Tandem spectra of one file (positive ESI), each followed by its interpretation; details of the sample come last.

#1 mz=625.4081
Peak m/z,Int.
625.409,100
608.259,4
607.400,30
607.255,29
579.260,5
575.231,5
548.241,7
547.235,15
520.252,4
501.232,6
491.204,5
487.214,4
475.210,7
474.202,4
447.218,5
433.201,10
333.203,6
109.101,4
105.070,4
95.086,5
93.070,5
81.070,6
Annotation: Neutral losses: H2O to 607.400. Fragments with one fitting formula: 109.101 C8H13+, 105.070 C8H9+, 95.086 C7H11+, 93.070 C7H9+, 81.070 C6H9+. Formula: undetermined. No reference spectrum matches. Retention time: 13.3 min.

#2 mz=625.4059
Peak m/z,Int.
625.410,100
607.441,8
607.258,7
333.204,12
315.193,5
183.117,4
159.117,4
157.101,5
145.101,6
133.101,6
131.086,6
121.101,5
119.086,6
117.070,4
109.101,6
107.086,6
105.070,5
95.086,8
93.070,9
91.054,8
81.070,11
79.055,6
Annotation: Fragments with one fitting formula: 159.117 C12H15+, 157.101 C12H13+, 145.101 C11H13+, 133.101 C10H13+, 131.086 C10H11+, 119.086 C9H11+, 117.070 C9H9+, 109.101 C8H13+, 107.086 C8H11+, 105.070 C8H9+, 95.086 C7H11+, 93.070 C7H9+, 91.054 C7H7+, 81.070 C6H9+, 79.055 C6H7+. Possible markers: 91.054 (benzyl or tropylium). Tentative formulas, best first: C33H57N2O9+, score 0.25. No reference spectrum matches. Retention time: 13.4 min.

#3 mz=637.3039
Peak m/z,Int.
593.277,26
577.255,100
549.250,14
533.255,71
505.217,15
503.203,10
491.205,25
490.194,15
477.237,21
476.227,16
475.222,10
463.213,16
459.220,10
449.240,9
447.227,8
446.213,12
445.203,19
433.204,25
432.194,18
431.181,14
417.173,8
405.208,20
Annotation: Formula: undetermined. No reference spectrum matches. Retention time: 14.0 min.

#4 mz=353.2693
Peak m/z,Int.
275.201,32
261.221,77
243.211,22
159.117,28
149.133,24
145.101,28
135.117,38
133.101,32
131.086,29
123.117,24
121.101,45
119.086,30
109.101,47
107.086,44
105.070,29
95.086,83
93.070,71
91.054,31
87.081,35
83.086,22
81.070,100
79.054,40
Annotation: A weak lead: MG 18:3, C21H36O4, [M+H]+. (p = 0.55). Retention time: 13.3 min.
Peak formulas, by exact mass: 275.201: C18H27O2+ (C3H10O2 lost); 261.221: C18H29O+ (C3H8O3 lost); 243.211: C18H27+ (C3H10O4 lost); 159.117: C12H15+ (C9H22O4 lost); 149.133: C11H17+; 145.101: C11H13+; 135.117: C10H15+; 133.101: C10H13+; 131.086: C10H11+; 123.117: C9H15+; 119.086: C9H11+; 109.101: C8H13+; 107.086: C8H11+; 105.070: C8H9+; 95.086: C7H11+; 93.070: C7H9+; 91.054: C7H7+; 87.081: C5H11O+; 83.086: C6H11+; 81.070: C6H9+; 79.054: C6H7+

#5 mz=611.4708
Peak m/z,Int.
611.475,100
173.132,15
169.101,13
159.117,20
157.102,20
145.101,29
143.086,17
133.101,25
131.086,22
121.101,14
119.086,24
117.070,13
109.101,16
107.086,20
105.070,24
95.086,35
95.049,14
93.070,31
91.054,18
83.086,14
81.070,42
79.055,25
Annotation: Fragments with one fitting formula: 173.132 C13H17+, 169.101 C13H13+, 159.117 C12H15+, 157.102 C12H13+, 145.101 C11H13+, 143.086 C11H11+, 133.101 C10H13+, 131.086 C10H11+, 119.086 C9H11+, 117.070 C9H9+, 109.101 C8H13+, 107.086 C8H11+, 105.070 C8H9+, 95.086 C7H11+, 95.049 C6H7O+, 93.070 C7H9+, 91.054 C7H7+, 83.086 C6H11+, 81.070 C6H9+, 79.055 C6H7+. Possible markers: 91.054 (benzyl or tropylium). Tentative formulas, best first: C32H67O10+, score 0.32; C36H67O5S+, score 0.15; C38H64N2O2P+, score 0.13. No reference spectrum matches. Retention time: 14.2 min.

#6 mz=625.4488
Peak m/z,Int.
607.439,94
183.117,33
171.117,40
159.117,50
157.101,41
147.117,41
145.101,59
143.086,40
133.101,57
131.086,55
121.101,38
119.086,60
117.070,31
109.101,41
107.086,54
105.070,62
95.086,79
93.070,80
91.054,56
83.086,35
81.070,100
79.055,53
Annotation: Tentative composition C39H61O6+. (p = 0.81). Retention time: 13.5 min.
Peak formulas, by exact mass: 607.439: C39H59O5+ (H2O lost); 183.117: C14H15+; 171.117: C13H15+; 159.117: C12H15+; 157.101: C12H13+; 147.117: C11H15+; 145.101: C11H13+; 143.086: C11H11+; 133.101: C10H13+; 131.086: C10H11+; 119.086: C9H11+; 117.070: C9H9+; 109.101: C8H13+; 107.086: C8H11+; 105.070: C8H9+; 95.086: C7H11+; 93.070: C7H9+; 91.054: C7H7+; 83.086: C6H11+; 81.070: C6H9+; 79.055: C6H7+

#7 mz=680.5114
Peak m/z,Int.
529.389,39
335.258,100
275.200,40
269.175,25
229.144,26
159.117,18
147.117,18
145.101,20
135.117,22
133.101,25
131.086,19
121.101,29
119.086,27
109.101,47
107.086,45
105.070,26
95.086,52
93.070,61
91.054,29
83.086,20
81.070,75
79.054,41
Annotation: Tentative composition C39H70NO8+. Retention time: 13.8 min.
Peak formulas, by exact mass: 335.258: C21H35O3+; 275.200: C18H27O2+; 269.175: C15H25O4+; 229.144: C12H21O4+; 159.117: C12H15+; 147.117: C11H15+; 145.101: C11H13+; 135.117: C10H15+; 133.101: C10H13+; 131.086: C10H11+; 119.086: C9H11+; 109.101: C8H13+; 107.086: C8H11+; 105.070: C8H9+; 95.086: C7H11+; 93.070: C7H9+; 91.054: C7H7+; 83.086: C6H11+; 81.070: C6H9+; 79.054: C6H7+

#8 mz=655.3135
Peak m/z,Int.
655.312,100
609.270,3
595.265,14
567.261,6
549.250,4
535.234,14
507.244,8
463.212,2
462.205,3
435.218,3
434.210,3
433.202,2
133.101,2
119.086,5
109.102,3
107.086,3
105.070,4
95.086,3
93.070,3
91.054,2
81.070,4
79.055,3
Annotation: Neutral losses: C2H6O to 609.270. Fragments with one fitting formula: 133.101 C10H13+, 119.086 C9H11+, 109.102 C8H13+, 107.086 C8H11+, 105.070 C8H9+, 95.086 C7H11+, 93.070 C7H9+, 91.054 C7H7+, 81.070 C6H9+, 79.055 C6H7+. Formula: undetermined. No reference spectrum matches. Retention time: 13.2 min.

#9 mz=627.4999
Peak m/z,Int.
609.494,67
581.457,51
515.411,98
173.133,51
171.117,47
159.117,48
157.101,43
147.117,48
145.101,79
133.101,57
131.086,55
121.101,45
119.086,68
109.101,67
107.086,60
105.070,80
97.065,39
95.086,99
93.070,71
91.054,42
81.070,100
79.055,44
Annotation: Tentative composition C40H67O5+. Retention time: 13.3 min.
Peak formulas, by exact mass: 581.457: C38H61O4+ (C2H6O lost); 515.411: C33H55O4+ (C7H12O lost); 173.133: C13H17+; 171.117: C13H15+; 159.117: C12H15+; 157.101: C12H13+; 147.117: C11H15+; 145.101: C11H13+; 133.101: C10H13+; 131.086: C10H11+; 119.086: C9H11+; 109.101: C8H13+; 107.086: C8H11+; 105.070: C8H9+; 97.065: C6H9O+; 95.086: C7H11+; 93.070: C7H9+; 91.054: C7H7+; 81.070: C6H9+; 79.055: C6H7+

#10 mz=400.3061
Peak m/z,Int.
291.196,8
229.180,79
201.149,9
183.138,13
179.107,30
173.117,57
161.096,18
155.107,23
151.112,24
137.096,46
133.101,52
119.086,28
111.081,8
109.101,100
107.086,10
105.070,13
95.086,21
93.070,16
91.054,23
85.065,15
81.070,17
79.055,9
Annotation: Tentative formulas, best first: C22H42NO5+, score 0.88. If C22H42NO5+: assigned ions: 229.180 C13H25O3+, 201.149 C11H21O3+, 183.138 C11H19O2+, 179.107 C11H15O2+, 173.117 C9H17O3+, 161.096 C11H13O+, 155.107 C9H15O2+, 151.112 C10H15O+, 137.096 C9H13O+, 133.101 C10H13+, 119.086 C9H11+, 111.081 C7H11O+, 109.101 C8H13+, 107.086 C8H11+, 105.070 C8H9+, 95.086 C7H11+, 93.070 C7H9+, 91.054 C7H7+, 85.065 C5H9O+, 81.070 C6H9+, 79.055 C6H7+. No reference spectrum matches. Retention time: 13.1 min.

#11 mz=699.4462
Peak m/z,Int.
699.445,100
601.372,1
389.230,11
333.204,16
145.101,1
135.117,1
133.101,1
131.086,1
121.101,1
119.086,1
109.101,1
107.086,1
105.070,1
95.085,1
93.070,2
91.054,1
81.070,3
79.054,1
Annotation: Tentative composition C39H64NaO9+. (p = 0.51). Retention time: 13.0 min.
Peak formulas, by exact mass: 699.445: precursor; 389.230: C21H34NaO5+; 333.204: C18H30NaO4+; 145.101: C11H13+; 135.117: C10H15+; 133.101: C10H13+; 131.086: C10H11+; 119.086: C9H11+; 109.101: C8H13+; 107.086: C8H11+; 105.070: C8H9+; 95.085: C7H11+; 93.070: C7H9+; 91.054: C7H7+; 81.070: C6H9+; 79.054: C6H7+

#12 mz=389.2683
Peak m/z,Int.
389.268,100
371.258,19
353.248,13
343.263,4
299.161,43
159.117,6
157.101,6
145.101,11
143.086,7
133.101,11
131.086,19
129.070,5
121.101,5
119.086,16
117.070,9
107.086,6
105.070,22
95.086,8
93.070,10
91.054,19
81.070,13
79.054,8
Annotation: Neutral losses: H2O to 371.258, 2 H2O to 353.248, CH2O2 to 343.263. Fragments with one fitting formula: 159.117 C12H15+, 157.101 C12H13+, 145.101 C11H13+, 143.086 C11H11+, 133.101 C10H13+, 131.086 C10H11+, 129.070 C10H9+, 119.086 C9H11+, 117.070 C9H9+, 107.086 C8H11+, 105.070 C8H9+, 95.086 C7H11+, 93.070 C7H9+, 91.054 C7H7+, 81.070 C6H9+, 79.054 C6H7+. Possible markers: 91.054 (benzyl or tropylium). Formula: undetermined. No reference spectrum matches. Retention time: 13.3 min.

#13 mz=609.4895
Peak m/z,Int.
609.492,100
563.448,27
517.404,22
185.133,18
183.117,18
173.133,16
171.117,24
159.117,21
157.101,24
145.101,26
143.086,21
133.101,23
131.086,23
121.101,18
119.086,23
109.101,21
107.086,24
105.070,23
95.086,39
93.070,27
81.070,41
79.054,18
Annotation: Tentative composition C40H65O4+. A better scan would help confirm this. (p = 0.63). Retention time: 13.3 min.
Peak formulas, by exact mass: 609.492: precursor; 563.448: C38H59O3+ (C2H6O lost); 185.133: C14H17+; 183.117: C14H15+; 173.133: C13H17+; 171.117: C13H15+; 159.117: C12H15+; 157.101: C12H13+; 145.101: C11H13+; 143.086: C11H11+; 133.101: C10H13+; 131.086: C10H11+; 119.086: C9H11+; 109.101: C8H13+; 107.086: C8H11+; 105.070: C8H9+; 95.086: C7H11+; 93.070: C7H9+; 81.070: C6H9+; 79.054: C6H7+

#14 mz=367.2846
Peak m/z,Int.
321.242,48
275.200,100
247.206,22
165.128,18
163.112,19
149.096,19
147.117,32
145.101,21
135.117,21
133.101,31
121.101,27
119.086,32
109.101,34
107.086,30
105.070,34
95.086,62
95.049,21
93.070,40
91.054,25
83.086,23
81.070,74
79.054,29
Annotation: C22H39O4+; most likely C22H38O4 as [M+H]+. No structure assigned. (p = 0.75). Retention time: 13.8 min.
Peak formulas, by exact mass: 321.242: C20H33O3+ (C2H6O lost); 247.206: C17H27O+ (C5H12O3 lost); 165.128: C11H17O+; 163.112: C11H15O+; 149.096: C10H13O+; 147.117: C11H15+; 145.101: C11H13+; 135.117: C10H15+; 133.101: C10H13+; 119.086: C9H11+; 109.101: C8H13+; 107.086: C8H11+; 105.070: C8H9+; 95.086: C7H11+; 95.049: C6H7O+; 93.070: C7H9+; 91.054: C7H7+; 83.086: C6H11+; 81.070: C6H9+; 79.054: C6H7+

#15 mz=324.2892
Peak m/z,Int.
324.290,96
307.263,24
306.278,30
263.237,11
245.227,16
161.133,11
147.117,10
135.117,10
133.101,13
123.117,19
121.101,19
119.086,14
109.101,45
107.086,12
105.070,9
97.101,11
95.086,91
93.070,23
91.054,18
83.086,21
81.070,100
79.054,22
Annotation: C20H38NO2+; most likely C20H37NO2 as [M+H]+. No structure assigned. (p = 0.97). Retention time: 13.2 min.
Peak formulas, by exact mass: 324.290: precursor; 307.263: C20H35O2+ (NH3 lost); 306.278: C20H36NO+ (H2O lost); 263.237: C18H31O+ (C2H7NO lost); 245.227: C18H29+ (C2H9NO2 lost); 161.133: C12H17+ (C8H21NO2 lost); 147.117: C11H15+ (C9H23NO2 lost); 135.117: C10H15+ (C10H23NO2 lost); 133.101: C10H13+ (C10H25NO2 lost); 123.117: C9H15+; 119.086: C9H11+; 109.101: C8H13+; 107.086: C8H11+; 105.070: C8H9+; 97.101: C7H13+; 95.086: C7H11+; 93.070: C7H9+; 91.054: C7H7+; 83.086: C6H11+; 81.070: C6H9+; 79.054: C6H7+

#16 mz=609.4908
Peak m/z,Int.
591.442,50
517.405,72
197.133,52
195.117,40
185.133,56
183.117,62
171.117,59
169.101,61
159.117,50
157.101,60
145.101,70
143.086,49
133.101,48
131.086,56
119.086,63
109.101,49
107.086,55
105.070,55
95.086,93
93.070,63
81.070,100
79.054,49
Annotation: Tentative composition C40H65O4+. A better scan would help confirm this. (p = 0.68). Retention time: 13.2 min.
Peak formulas, by exact mass: 197.133: C15H17+; 195.117: C15H15+; 185.133: C14H17+; 183.117: C14H15+; 171.117: C13H15+; 169.101: C13H13+; 159.117: C12H15+; 157.101: C12H13+; 145.101: C11H13+; 143.086: C11H11+; 133.101: C10H13+; 131.086: C10H11+; 119.086: C9H11+; 109.101: C8H13+; 107.086: C8H11+; 105.070: C8H9+; 95.086: C7H11+; 93.070: C7H9+; 81.070: C6H9+; 79.054: C6H7+

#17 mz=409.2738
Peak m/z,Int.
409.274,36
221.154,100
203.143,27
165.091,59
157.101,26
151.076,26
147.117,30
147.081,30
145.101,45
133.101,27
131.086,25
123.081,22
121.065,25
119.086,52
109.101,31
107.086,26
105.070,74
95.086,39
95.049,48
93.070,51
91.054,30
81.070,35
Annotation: C27H37O3+; most likely C27H36O3 as [M+H]+. No structure assigned. Likely class: Prenol lipids. (p = 0.82). Retention time: 13.1 min.
Peak formulas, by exact mass: 409.274: precursor; 221.154: C14H21O2+ (C13H16O lost); 203.143: C14H19O+; 165.091: C10H13O2+; 157.101: C12H13+; 151.076: C9H11O2+; 147.117: C11H15+; 147.081: C10H11O+; 145.101: C11H13+; 133.101: C10H13+; 131.086: C10H11+; 123.081: C8H11O+; 121.065: C8H9O+; 119.086: C9H11+; 109.101: C8H13+; 107.086: C8H11+; 105.070: C8H9+; 95.086: C7H11+; 95.049: C6H7O+; 93.070: C7H9+; 91.054: C7H7+; 81.070: C6H9+
Chance of each structure for C27H36O3 [M+H]+: Apo-10'-violaxanthal, CC(C=CC=O)=CC=CC=C(C)C=CC=C(C)C=CC12OC1(C)CC(O)CC2(C)C 0.23; CC(C=CC=O)=CC=CC=C(C)C=CC=C(C)C1C=C2C(C)(C)CC(O)CC2(C)O1 (in silico) 0.05; CC(=O)CCCC(C)(C)C(=O)C=CC(C)=CC=CC(C)=CC=CC=C(C)C=CC=O 0.03; not listed 0.69

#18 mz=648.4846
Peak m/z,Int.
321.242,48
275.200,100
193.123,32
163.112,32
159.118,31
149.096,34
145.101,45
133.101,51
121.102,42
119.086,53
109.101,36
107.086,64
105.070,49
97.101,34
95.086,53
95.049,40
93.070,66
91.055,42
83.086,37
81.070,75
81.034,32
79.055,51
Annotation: Tentative formulas, best first: C38H66NO7+, score 0.78. If C38H66NO7+: fragments: 321.242 C20H33O3+, 275.200 C18H27O2+, 193.123 C12H17O2+, 163.112 C11H15O+, 159.118 C12H15+, 149.096 C10H13O+, 145.101 C11H13+, 133.101 C10H13+, 119.086 C9H11+, 109.101 C8H13+, 107.086 C8H11+, 105.070 C8H9+, 97.101 C7H13+, 95.086 C7H11+, 95.049 C6H7O+, 93.070 C7H9+, 91.055 C7H7+, 83.086 C6H11+, 81.070 C6H9+, 81.034 C5H5O+, 79.055 C6H7+. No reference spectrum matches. Retention time: 14.2 min.

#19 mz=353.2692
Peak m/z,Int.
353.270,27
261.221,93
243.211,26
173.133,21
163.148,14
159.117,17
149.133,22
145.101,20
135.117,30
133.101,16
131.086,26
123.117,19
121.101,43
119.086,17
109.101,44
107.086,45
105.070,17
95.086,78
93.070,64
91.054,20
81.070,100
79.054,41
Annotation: A weak lead: MG 18:3, C21H36O4, [M+H]+. (p = 0.57). Retention time: 13.0 min.
Peak formulas, by exact mass: 353.270: precursor; 261.221: C18H29O+ (C3H8O3 lost); 243.211: C18H27+ (C3H10O4 lost); 173.133: C13H17+ (C8H20O4 lost); 163.148: C12H19+ (C9H18O4 lost); 159.117: C12H15+ (C9H22O4 lost); 149.133: C11H17+; 145.101: C11H13+; 135.117: C10H15+; 133.101: C10H13+; 131.086: C10H11+; 123.117: C9H15+; 119.086: C9H11+; 109.101: C8H13+; 107.086: C8H11+; 105.070: C8H9+; 95.086: C7H11+; 93.070: C7H9+; 91.054: C7H7+; 81.070: C6H9+; 79.054: C6H7+

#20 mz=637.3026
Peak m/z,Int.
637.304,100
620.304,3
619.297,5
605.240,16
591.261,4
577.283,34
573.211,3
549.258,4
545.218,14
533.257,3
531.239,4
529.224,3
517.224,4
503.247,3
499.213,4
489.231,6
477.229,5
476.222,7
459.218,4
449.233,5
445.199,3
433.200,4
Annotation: Neutral losses: C2H6O to 591.261, C2H4O2 to 577.283. Formula: undetermined. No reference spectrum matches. Retention time: 14.1 min.

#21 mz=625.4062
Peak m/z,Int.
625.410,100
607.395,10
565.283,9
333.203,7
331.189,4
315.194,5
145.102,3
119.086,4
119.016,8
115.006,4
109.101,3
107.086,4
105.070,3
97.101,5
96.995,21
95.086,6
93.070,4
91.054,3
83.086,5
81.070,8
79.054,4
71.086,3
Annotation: Tentative composition C36H58NaO7+. Another ion of the same compound would help confirm this. (p = 0.69). Retention time: 13.6 min.
Peak formulas, by exact mass: 625.410: precursor; 333.203: C18H30NaO4+; 331.189: C18H28NaO4+; 315.194: C18H28NaO3+; 145.102: C11H13+; 119.086: C9H11+; 109.101: C8H13+; 107.086: C8H11+; 105.070: C8H9+; 97.101: C7H13+; 95.086: C7H11+; 93.070: C7H9+; 91.054: C7H7+; 83.086: C6H11+; 81.070: C6H9+; 79.054: C6H7+; 71.086: C5H11+

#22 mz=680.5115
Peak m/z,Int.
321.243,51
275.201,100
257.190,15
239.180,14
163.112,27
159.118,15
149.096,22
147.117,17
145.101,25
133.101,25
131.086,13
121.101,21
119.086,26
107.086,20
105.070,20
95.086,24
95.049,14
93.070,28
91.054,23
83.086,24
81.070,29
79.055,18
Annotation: Fragments with one fitting formula: 163.112 C11H15O+, 159.118 C12H15+, 149.096 C10H13O+, 147.117 C11H15+, 145.101 C11H13+, 133.101 C10H13+, 131.086 C10H11+, 119.086 C9H11+, 107.086 C8H11+, 105.070 C8H9+, 95.086 C7H11+, 95.049 C6H7O+, 93.070 C7H9+, 91.054 C7H7+, 83.086 C6H11+, 81.070 C6H9+, 79.055 C6H7+. Possible markers: 91.054 (benzyl or tropylium). Tentative formulas, best first: C39H70NO8+, score 0.47. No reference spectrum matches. Retention time: 14.2 min.

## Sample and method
Source given for the study: Solanum lycopersicum
Acquired on: Q Exactive
Preparation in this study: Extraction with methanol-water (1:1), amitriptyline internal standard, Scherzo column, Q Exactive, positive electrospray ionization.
Extract: methanol-water (1:1)
Method: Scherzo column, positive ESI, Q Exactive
Project: Tomato Endophyte Positive Mode
MassIVE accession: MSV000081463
